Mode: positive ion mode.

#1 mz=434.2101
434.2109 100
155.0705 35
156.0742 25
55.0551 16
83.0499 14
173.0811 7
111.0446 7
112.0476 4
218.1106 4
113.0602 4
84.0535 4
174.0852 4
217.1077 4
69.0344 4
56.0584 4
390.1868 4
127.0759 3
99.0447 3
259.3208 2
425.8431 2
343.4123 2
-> Ion formula probably C20H33O10+. The selected precursor is its M+1 isotope peak. RT 10 s.

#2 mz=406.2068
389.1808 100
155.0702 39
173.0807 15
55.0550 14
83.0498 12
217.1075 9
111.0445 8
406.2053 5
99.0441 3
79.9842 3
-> By mass alone: 111.0445 C6H7O2+, 83.0498 C5H7O+, 55.0550 C4H7+. RT 12 s.

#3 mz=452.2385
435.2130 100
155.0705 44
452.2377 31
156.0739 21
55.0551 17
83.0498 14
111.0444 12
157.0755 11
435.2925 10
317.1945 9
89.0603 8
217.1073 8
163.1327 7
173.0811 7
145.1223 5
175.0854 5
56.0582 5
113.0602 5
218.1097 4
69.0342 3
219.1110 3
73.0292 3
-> By mass alone: 111.0444 C6H7O2+, 89.0603 C4H9O2+, 83.0498 C5H7O+, 55.0551 C4H7+. RT 10 s.

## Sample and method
Sample origin: Mus musculus
Instrument: Thermo Q Exactive HF hybrid Orbitrap
This injection: treatment: vehicle; material: Cultured cells; vehicle: Vehicle; chromatography: HILIC; WatersTM CSH-C18 (2.1 x100 mm, 1.7 μm)
Dataset: Targeting Pancreatic Cancer Metabolic Dependencies through Glutamine Antagonism (Lipidomics mus musculus)
